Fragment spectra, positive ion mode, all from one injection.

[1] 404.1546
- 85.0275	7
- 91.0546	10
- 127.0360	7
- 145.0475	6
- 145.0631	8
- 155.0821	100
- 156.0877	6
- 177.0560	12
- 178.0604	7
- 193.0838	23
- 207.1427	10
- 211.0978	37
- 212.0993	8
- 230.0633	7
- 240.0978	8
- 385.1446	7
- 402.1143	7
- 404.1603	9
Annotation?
Ion formula probably C17H26NO10+. This scan alone may not settle the call. Some main peaks are unassigned, so the spectrum may be mixed. tR 127 s.

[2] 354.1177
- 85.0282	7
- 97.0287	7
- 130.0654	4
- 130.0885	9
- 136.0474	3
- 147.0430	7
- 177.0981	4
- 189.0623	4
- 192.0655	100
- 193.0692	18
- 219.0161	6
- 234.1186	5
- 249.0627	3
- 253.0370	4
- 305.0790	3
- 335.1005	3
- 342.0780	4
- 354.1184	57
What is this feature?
Likely formula C16H19NO8 ([M+H]+, ion C16H20NO8+). This scan alone may not settle the call. tR 127 s.
Peak assignments: m/z 354.1184 C16H20NO8+ precursor; m/z 192.0655 C10H10NO3+ (loss of C6H10O5); m/z 97.0287 C5H5O2+; m/z 85.0282 C4H5O2+

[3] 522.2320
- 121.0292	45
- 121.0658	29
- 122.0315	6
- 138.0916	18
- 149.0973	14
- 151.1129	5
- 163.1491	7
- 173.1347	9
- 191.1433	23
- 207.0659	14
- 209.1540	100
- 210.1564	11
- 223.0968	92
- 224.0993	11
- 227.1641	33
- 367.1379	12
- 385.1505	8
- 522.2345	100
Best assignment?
Fragments with one fitting formula: 163.1491 C12H19+, 138.0916 C8H12NO+, 121.0658 C8H9O+. tR 128 s.

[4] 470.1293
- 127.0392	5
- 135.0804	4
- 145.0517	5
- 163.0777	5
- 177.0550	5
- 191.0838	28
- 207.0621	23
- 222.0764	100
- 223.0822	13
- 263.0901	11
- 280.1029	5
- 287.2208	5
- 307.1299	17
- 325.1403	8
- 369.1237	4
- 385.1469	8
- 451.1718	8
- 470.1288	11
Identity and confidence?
Likely formula C20H23NO12 ([M+H]+, ion C20H24NO12+). This scan alone may not settle the call. tR 128 s.
Peak assignments: m/z 470.1288 C20H24NO12+ precursor; m/z 280.1029 C10H18NO8+ (loss of C10H6O4); m/z 222.0764 C11H12NO4+; m/z 177.0550 C10H9O3+; m/z 135.0804 C9H11O+; m/z 127.0392 C6H7O3+

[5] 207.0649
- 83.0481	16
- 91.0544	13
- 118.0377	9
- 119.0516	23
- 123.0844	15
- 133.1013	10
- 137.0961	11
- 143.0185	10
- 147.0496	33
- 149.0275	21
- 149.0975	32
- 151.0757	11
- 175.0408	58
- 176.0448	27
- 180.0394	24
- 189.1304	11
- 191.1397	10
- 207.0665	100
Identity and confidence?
Ion formula C11H11O4+; adduct and structure open. Possibly formed in the source. Some main peaks are unassigned, so the spectrum may be mixed. tR 129 s.

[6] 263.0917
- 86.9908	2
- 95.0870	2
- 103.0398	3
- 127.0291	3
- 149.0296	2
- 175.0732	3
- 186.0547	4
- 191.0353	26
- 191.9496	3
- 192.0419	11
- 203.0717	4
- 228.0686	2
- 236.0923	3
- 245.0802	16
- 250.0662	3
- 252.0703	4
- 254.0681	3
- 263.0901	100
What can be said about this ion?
Mass differences fit H2O to 245.0802, C2H4O2 to 203.0717. Fragments with one fitting formula: 103.0398 C4H7O3+. tR 129 s.

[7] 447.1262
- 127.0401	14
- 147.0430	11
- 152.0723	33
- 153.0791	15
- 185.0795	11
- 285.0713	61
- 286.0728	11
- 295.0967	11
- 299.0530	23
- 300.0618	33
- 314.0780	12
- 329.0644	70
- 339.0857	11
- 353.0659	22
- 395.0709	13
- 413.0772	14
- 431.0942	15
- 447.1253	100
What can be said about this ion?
Ion formula C20H24NaO10+; adduct and structure open. Another ion of the same compound would help confirm this. tR 130 s.

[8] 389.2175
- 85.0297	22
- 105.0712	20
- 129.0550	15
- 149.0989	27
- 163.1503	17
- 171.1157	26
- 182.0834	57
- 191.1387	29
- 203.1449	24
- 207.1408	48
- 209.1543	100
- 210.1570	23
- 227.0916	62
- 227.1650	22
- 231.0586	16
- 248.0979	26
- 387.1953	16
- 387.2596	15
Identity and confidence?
Likely formula C19H32O8 ([M+H]+, ion C19H33O8+). Some main peaks are unassigned, so the spectrum may be mixed. tR 130 s.

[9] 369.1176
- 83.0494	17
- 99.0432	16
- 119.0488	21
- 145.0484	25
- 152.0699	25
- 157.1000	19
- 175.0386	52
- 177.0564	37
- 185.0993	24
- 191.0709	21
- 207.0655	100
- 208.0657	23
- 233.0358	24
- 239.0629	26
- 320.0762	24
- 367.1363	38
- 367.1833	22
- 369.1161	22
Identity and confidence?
Mass differences fit C6H10O5 to 207.0655. Fragments with one fitting formula: 83.0494 C5H7O+. tR 130 s.

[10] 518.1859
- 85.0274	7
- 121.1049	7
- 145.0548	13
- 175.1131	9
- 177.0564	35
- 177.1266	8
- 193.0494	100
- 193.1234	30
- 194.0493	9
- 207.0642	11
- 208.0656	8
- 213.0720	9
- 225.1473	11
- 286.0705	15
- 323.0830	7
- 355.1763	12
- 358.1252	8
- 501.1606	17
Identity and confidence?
Tentatively COc1cc2ccc(=O)oc2cc1OC1OC(COC2OC(C)C(O)C(O)C2O)C(O)C(O)C1O or a related isomer (C22H28O13, [M+NH4]+). This scan alone may not settle the call. tR 131 s.
Peak assignments: m/z 501.1606 C22H29O13+ (loss of NH3); m/z 355.1763 C18H27O7+ (loss of C4H5NO6); m/z 323.0830 C8H19O13+ (loss of C14H13N); m/z 193.1234 C12H17O2+; m/z 193.0494 C10H9O4+; m/z 175.1131 C12H15O+
Candidates for C22H28O13 [M+NH4]+, with the chance of each: COc1cc2ccc(=O)oc2cc1OC1OC(COC2OC(C)C(O)C(O)C2O)C(O)C(O)C1O (15%); COc1cc(OC2OC(COC3OC(C)C(O)C(O)C3O)C(O)C(O)C2O)c2oc(=O)ccc2c1 (5%); none of these (80%)

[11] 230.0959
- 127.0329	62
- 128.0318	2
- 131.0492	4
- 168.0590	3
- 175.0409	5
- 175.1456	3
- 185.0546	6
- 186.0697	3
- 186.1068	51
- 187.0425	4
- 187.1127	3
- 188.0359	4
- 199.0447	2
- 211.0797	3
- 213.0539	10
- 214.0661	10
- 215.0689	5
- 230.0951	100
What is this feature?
Ion formula probably C9H16N3O2S+. This spectrum alone may not be enough to confirm it. tR 132 s.
Peak assignments: m/z 230.0951 C9H16N3O2S+ precursor; m/z 186.1068 C8H16N3S+ (loss of CO2); m/z 186.0697 C7H12N3OS+ (loss of C2H4O); m/z 168.0590 C7H10N3S+ (loss of C2H6O2); m/z 127.0329 C5H7N2S+ (loss of C4H9NO2)

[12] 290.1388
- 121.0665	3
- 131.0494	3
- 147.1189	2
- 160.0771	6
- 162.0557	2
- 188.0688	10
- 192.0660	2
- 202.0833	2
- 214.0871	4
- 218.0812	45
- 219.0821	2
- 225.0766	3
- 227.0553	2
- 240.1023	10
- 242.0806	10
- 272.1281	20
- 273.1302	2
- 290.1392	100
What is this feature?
Likely formula C16H19NO4 ([M+H]+, ion C16H20NO4+). tR 132 s.
Peak assignments: m/z 290.1392 C16H20NO4+ precursor; m/z 272.1281 C16H18NO3+ (loss of H2O); m/z 242.0806 C14H12NO3+ (loss of C2H8O); m/z 240.1023 C15H14NO2+ (loss of CH6O2); m/z 218.0812 C12H12NO3+ (loss of C4H8O); m/z 214.0871 C13H12NO2+ (loss of C3H8O2); m/z 192.0660 C10H10NO3+ (loss of C6H10O); m/z 162.0557 C9H8NO2+ (loss of C7H12O2); m/z 131.0494 C9H7O+ (loss of C7H13NO3)
Candidates for C16H19NO4 [M+H]+, with the chance of each: Balfourodine, COc1cccc2c(=O)c3c(n(C)c12)OC(C(C)(C)O)C3 (12%); COc1cccc2c3c(c(=O)n(C)c12)CC(C(C)(C)O)O3 (12%); COc1c2c(nc3c(OC)cccc13)OC(C)(C)C(O)C2 (7%); COc1c2c(nc3c(OC)cccc13)OC(C(C)(C)O)C2 (4%); none of these (65%)

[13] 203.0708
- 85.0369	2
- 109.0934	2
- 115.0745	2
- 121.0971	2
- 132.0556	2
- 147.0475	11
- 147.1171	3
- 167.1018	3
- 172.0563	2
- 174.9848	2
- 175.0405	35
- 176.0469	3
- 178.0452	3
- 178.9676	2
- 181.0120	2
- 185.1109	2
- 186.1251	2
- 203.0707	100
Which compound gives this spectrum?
Ion formula probably C12H11O3+. tR 133 s.

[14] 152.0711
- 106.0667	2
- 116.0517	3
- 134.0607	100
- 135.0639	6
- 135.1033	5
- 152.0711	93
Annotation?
Likely formula C8H9NO2 ([M+H]+, ion C8H10NO2+). This scan alone may not settle the call. tR 133 s.
Peak assignments: m/z 152.0711 C8H10NO2+ precursor; m/z 134.0607 C8H8NO+ (loss of H2O)
Candidates for C8H9NO2 [M+H]+, with the chance of each: N-Methylanthranilic Acid, CNc1ccccc1C(=O)O (43%); 2-Amino-3-methylbenzoic acid, Cc1cccc(C(=O)O)c1N (4%); none of these (53%)

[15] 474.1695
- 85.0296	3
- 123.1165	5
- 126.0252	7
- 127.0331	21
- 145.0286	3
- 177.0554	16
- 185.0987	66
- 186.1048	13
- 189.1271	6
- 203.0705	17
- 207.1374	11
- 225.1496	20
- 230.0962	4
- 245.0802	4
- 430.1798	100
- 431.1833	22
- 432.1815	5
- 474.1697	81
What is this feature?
Mass differences fit CO2 to 430.1798. Ranked ion formulas (unconfirmed): C23H28N3O6S+ (score 0.51, explains 85%). Top candidate: [M+H]+ of C23H27N3O6S. Assuming C23H28N3O6S+: fragment formulas: 430.1798 C22H28N3O4S+, 225.1496 C13H21O3+, 203.0705 C12H11O3+, 189.1271 C13H17O+, 177.0554 C10H9O3+, 127.0331 C5H7N2S+, 123.1165 C9H15+. tR 134 s.

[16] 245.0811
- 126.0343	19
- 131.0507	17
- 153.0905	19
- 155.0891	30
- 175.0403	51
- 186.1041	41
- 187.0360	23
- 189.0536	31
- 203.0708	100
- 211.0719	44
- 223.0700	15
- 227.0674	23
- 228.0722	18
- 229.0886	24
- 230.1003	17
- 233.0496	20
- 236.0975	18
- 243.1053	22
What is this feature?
Ion formula C14H13O4+; adduct and structure open. tR 134 s.

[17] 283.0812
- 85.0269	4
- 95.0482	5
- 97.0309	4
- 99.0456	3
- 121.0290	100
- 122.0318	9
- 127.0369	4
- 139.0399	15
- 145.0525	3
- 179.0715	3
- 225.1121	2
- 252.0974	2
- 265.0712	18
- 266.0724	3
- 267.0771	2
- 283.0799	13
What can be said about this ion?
Ion formula C13H15O7+; adduct and structure open. This scan alone may not settle the call. tR 135 s.
Peak assignments: m/z 283.0799 C13H15O7+ precursor; m/z 265.0712 C13H13O6+ (loss of H2O); m/z 139.0399 C7H7O3+ (loss of C6H8O4); m/z 121.0290 C7H5O2+ (loss of C6H10O5)

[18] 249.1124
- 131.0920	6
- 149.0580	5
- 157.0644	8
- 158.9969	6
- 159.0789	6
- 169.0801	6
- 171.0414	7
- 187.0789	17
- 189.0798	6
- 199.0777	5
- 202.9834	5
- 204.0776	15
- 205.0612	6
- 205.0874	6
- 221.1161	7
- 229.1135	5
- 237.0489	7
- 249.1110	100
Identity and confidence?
Unknown. tR 135 s.

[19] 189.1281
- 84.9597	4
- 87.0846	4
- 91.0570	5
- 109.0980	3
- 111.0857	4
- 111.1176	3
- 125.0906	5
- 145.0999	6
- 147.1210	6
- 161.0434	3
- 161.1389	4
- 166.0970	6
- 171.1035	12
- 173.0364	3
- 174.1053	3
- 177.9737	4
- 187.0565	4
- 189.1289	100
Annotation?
Ion formula C13H17O+; adduct and structure open. This scan alone may not settle the call. tR 136 s.

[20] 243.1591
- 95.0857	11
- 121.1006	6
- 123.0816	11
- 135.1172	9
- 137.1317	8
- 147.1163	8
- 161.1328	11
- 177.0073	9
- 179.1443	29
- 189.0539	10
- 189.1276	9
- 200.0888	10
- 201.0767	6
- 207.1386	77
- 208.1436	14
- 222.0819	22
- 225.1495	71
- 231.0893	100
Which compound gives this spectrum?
Likely formula C13H22O4 ([M+H]+, ion C13H23O4+). tR 138 s.
Peak assignments: m/z 225.1495 C13H21O3+ (loss of H2O); m/z 207.1386 C13H19O2+ (loss of 2 H2O); m/z 189.1276 C13H17O+ (loss of 3 H2O); m/z 179.1443 C12H19O+ (loss of CH2O2 + H2O); m/z 161.1328 C12H17+ (loss of CH6O4); m/z 147.1163 C11H15+ (loss of C2H8O4); m/z 137.1317 C10H17+ (loss of C3H6O4); m/z 135.1172 C10H15+ (loss of C3H8O4); m/z 123.0816 C8H11O+ (loss of C5H12O3); m/z 121.1006 C9H13+ (loss of C4H10O4); m/z 95.0857 C7H11+ (loss of C6H12O4)

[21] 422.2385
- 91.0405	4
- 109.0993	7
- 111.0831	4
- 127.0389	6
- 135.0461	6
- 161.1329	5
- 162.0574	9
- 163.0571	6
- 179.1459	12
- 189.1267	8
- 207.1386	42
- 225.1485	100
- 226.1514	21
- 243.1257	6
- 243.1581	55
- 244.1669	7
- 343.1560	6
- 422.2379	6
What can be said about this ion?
Likely formula C19H32O9 ([M+NH4]+, ion C19H36NO9+). This scan alone may not settle the call. tR 139 s.
Peak assignments: m/z 422.2379 C19H36NO9+ precursor; m/z 225.1485 C13H21O3+ (loss of C6H15NO6); m/z 207.1386 C13H19O2+; m/z 161.1329 C12H17+; m/z 127.0389 C6H7O3+

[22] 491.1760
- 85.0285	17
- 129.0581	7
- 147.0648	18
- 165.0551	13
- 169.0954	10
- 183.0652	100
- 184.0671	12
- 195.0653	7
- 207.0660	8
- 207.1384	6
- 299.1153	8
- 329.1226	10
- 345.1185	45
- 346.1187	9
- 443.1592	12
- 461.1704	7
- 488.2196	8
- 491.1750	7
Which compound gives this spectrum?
Tentatively COc1cc(OC2OC(COC3OC(C)C(O)C(O)C3O)C(O)C(O)C2O)cc(O)c1C(C)=O or a related isomer (C21H30O13, [M+H]+). tR 140 s.
Peak assignments: m/z 491.1750 C21H31O13+ precursor; m/z 345.1185 C15H21O9+ (loss of C6H10O4); m/z 329.1226 C15H21O8+ (loss of C6H10O5); m/z 207.1384 C13H19O2+; m/z 207.0660 C11H11O4+; m/z 195.0653 C10H11O4+; m/z 183.0652 C9H11O4+; m/z 165.0551 C9H9O3+; m/z 147.0648 C6H11O4+; m/z 85.0285 C4H5O2+
Candidates for C21H30O13 [M+H]+, with the chance of each: COc1cc(O)c(C(C)=O)c(OC2OC(COC3OC(C)C(O)C(O)C3O)C(O)C(O)C2O)c1 (6%); COc1cc(OC2OC(COC3OC(C)C(O)C(O)C3O)C(O)C(O)C2O)cc(O)c1C(C)=O (5%); none of these (89%)

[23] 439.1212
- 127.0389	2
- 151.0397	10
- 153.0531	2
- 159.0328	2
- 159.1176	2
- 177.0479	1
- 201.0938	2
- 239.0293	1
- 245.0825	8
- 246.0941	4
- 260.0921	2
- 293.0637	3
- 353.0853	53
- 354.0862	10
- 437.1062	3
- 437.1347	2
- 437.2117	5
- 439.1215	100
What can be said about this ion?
Likely formula C18H24O11 ([M+Na]+, ion C18H24NaO11+). This scan alone may not settle the call. tR 141 s.
Peak assignments: m/z 439.1215 C18H24NaO11+ precursor; m/z 353.0853 C14H18NaO9+ (loss of C4H6O2); m/z 293.0637 C12H14NaO7+ (loss of C6H10O4); m/z 245.0825 C14H13O4+ (loss of C4H11NaO7); m/z 151.0397 C8H7O3+
Candidates for C18H24O11 [M+Na]+, with the chance of each: COc1cc(C(=O)OCC2OC(OC(C)(C)C(=O)O)C(O)C(O)C2O)ccc1O (in silico) (17%); none of these (83%)

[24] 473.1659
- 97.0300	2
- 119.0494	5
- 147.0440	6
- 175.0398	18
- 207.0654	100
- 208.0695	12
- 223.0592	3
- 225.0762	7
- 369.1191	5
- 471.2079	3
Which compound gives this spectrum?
Tentatively COc1cc(C=CC(=O)OCC2OC(OC(C)(C)C(=O)O)C(O)C(O)C2O)cc(OC)c1O or a related isomer (C21H28O12, [M+H]+). tR 142 s.
Peak assignments: m/z 369.1191 C17H21O9+ (loss of C4H8O3); m/z 225.0762 C11H13O5+; m/z 207.0654 C11H11O4+; m/z 175.0398 C10H7O3+; m/z 147.0440 C9H7O2+; m/z 119.0494 C8H7O+
Candidates for C21H28O12 [M+H]+, with the chance of each: COc1cc(C=CC(=O)OCC2OC(OC(C)(C)C(=O)O)C(O)C(O)C2O)cc(OC)c1O (51%); none of these (49%)

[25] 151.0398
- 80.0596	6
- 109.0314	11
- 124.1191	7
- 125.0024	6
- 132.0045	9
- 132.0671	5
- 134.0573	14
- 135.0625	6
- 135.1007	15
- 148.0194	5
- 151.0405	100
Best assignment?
Ion formula probably C8H7O3+. This scan alone may not settle the call. tR 143 s.

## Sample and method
Source: Citrus sinensis
Instrument: maXis 4G
Preparation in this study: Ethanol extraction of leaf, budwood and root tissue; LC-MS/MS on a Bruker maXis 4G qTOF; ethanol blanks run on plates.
Genotype: rootstock Swingle
Setting: orchard grove
Disease rating: 3
Material: Leaf
Strain: Valencia scion
Extract: ethanol
Project: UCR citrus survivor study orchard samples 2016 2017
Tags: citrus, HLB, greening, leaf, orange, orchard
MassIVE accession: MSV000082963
